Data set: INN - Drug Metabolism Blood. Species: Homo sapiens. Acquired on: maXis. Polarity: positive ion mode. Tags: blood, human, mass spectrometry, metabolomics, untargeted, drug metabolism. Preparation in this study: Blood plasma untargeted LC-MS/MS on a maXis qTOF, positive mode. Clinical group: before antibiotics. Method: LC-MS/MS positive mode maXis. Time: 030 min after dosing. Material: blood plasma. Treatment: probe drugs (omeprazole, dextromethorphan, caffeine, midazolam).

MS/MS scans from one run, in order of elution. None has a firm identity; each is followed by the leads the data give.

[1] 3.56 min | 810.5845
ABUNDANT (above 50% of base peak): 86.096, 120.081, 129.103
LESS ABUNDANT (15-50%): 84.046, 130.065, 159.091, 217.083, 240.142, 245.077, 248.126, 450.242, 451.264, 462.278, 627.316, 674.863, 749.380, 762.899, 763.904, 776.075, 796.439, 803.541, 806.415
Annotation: Small ions: 86.096 C5H12N+, 84.046 C4H6NO+. Possible markers: 86.096 (leucine or isoleucine immonium), 84.046 (glutamate or glutamine fragment).

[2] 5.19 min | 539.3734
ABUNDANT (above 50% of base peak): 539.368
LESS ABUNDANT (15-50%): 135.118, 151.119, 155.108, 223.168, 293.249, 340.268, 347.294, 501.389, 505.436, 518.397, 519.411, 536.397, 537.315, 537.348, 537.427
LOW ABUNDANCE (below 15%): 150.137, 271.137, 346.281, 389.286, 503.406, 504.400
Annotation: Ion formula probably C32H52NaO5+. This ion alone may not settle the call. Much of the strong signal is not assigned to this ion.

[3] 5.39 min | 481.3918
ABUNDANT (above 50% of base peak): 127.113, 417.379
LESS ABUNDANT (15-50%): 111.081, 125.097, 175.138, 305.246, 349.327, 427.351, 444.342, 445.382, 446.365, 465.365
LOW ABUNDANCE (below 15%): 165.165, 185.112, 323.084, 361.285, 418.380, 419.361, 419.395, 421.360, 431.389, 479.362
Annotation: Neutral losses: CH2O2 + H2O to 417.379. Small ions: 165.165 C12H21+.

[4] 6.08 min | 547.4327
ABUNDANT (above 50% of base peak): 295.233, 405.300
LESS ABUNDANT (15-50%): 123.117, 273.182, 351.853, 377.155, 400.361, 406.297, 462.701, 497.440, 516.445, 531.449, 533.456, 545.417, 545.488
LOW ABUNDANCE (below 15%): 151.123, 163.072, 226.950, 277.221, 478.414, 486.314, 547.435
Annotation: Formula candidates: C29H59N2O7+ (55% of fragment height).

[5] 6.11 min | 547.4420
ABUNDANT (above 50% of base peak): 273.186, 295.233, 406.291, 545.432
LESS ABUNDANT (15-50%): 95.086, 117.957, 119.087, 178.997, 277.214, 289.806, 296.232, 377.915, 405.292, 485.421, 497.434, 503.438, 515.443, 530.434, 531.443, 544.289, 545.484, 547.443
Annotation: Small ions: 95.086 C7H11+.
